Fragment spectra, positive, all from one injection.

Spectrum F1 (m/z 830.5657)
major [> 20 %] at m/z 146.9817 [C2H5NaO4P+], 647.5004.
minor [≤ 20 %] at m/z 91.0538, 93.0694, 95.0852 [C7H11+], 105.0697, 109.1010, 119.0854, 121.1011, 131.0854, 184.0733, 339.2895 [C21H39O3+], 489.2375, 515.2534 [C27H41NaO6P+], 625.5184.
Assignment: Likely formula C46H82NO8P ([M+Na]+, ion C46H82NNaO8P+). Class: Glycerophospholipids. Retention time: 3197 s.

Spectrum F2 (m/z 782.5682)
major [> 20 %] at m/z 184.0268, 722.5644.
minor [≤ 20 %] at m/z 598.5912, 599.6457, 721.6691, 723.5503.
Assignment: Best ion formula, uncertain: C44H81NO8P+. Retention time: 3200 s.

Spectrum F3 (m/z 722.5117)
major [> 20 %] at m/z 359.2969, 364.2979 [C19H43NO3P+].
minor [≤ 20 %] at m/z 184.0135, 266.2840, 362.3377, 581.5451, 597.5969, 598.6559, 704.6097.
Assignment: Composition C41H73NO7P+; not identified further. Class: Glycerophospholipids. This scan alone may not settle the call. Retention time: 3187 s.

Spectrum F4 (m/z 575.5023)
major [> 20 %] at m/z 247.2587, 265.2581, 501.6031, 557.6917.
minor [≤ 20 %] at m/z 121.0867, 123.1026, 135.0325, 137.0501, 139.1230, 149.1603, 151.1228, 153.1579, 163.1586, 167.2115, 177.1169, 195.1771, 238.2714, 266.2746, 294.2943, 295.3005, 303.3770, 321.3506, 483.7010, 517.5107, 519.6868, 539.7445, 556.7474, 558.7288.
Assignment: Best ion formula, uncertain: C37H67O4+. This scan alone may not settle the call. Much of the strong signal is not assigned to this ion. Retention time: 3208 s.

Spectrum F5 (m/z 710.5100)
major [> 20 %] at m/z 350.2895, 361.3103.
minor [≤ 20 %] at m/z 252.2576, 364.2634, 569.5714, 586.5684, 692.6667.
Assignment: Best ion formula, uncertain: C40H73NO7P+. This scan alone may not settle the call. Retention time: 3231 s.

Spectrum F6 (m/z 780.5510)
major [> 20 %] at m/z 146.9818 [C2H5NaO4P+], 575.5035 [C37H67O4+], 597.4849, 721.4773 [C39H71NaO8P+], 780.5507 [C42H80NNaO8P+ precursor].
minor [≤ 20 %] at m/z 184.0733, 465.2376.
Assignment: Likely formula C42H80NO8P ([M+Na]+, ion C42H80NNaO8P+). Class: Glycerophospholipids. Retention time: 3179 s.

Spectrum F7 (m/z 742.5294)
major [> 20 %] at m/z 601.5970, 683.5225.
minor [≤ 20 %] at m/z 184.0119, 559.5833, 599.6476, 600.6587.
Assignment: Best ion formula, uncertain: C41H75NO8P+. What was isolated is the M+2 isotope of that ion. Retention time: 3214 s.

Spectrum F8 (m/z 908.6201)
major [> 20 %] at m/z 364.3215 [C23H42NO2+], 722.5490 [C46H74O6+•], 849.6469, 890.7852.
minor [≤ 20 %] at m/z 266.3097, 287.2191, 308.0069, 359.3983, 429.2554 [C26H38O3P+], 430.1414 [C22H25NO6P+], 431.0491, 525.5834, 561.6315 [C40H81+], 581.6562, 605.5510 [C39H73O4+], 628.7272, 650.5831 [C37H81NO5P+], 703.1105, 709.6290, 714.7822, 723.6654, 735.5591, 738.6627 [C45H88NO6+], 767.9597, 834.1451, 848.6426, 852.3158, 891.7226.
Assignment: Best ion formula, uncertain: C47H91NO13P+. This scan alone may not settle the call. Retention time: 3203 s.

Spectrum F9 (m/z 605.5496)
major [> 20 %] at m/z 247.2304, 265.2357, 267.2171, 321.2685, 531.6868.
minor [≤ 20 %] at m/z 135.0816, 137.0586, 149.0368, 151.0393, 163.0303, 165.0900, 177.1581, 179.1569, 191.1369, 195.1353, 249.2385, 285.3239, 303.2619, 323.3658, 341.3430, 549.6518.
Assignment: Composition C39H73O4+; not identified further. This scan alone may not settle the call. Much of the strong signal is not assigned to this ion. Retention time: 3206 s.

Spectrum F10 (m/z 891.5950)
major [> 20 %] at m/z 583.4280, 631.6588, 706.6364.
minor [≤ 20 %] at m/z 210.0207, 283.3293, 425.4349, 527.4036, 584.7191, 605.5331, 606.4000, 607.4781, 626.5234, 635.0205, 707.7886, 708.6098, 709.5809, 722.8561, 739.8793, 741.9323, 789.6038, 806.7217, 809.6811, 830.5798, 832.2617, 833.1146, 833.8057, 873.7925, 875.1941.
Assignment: Best ion formula, uncertain: C47H88O13P+. This ion alone may not settle the call. Much of the strong signal is not assigned to this ion. Retention time: 3215 s.

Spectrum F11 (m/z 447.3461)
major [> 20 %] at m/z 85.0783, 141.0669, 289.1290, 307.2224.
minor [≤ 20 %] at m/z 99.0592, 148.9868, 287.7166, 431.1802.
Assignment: Best ion formula, uncertain: C28H47O4+. This scan alone may not settle the call. Much of the strong signal is not assigned to this ion. Retention time: 3207 s.

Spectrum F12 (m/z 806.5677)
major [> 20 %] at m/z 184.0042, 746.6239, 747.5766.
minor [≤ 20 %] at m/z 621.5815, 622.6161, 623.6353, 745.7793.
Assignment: Best ion formula, uncertain: C46H81NO8P+. Much of the strong signal is not assigned to this ion. Retention time: 3174 s.

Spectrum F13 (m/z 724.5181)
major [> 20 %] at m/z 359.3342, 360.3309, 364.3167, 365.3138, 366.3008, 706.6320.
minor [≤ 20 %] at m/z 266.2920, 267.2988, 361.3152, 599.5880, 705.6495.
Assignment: Best ion formula, uncertain: C41H73NO7P+. What was isolated is the M+2 isotope of that ion. Retention time: 3194 s.

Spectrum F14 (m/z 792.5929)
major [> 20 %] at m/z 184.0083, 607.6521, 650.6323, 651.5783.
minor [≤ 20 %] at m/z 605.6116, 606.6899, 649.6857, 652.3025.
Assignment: Best ion formula, uncertain: C46H83NO7P+. This scan alone may not settle the call. Retention time: 3201 s.

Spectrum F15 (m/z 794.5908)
major [> 20 %] at m/z 184.0004 [C3H7NO6P+], 653.6506.
minor [≤ 20 %] at m/z 185.0000 [C7H6O4P+], 186.0594, 605.6381, 607.7323, 609.7400, 611.3271, 651.6683, 652.6377.
Assignment: Best ion formula, uncertain: C42H85NO10P+. This scan alone may not settle the call. Retention time: 3201 s.

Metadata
Sample origin: Homo sapiens
Instrument: LTQ Orbitrap Velos
This injection: time: 0 hours; treatment: mock infection; material: Calu-3 2B4 cells; method: lipidomics, positive mode
Study: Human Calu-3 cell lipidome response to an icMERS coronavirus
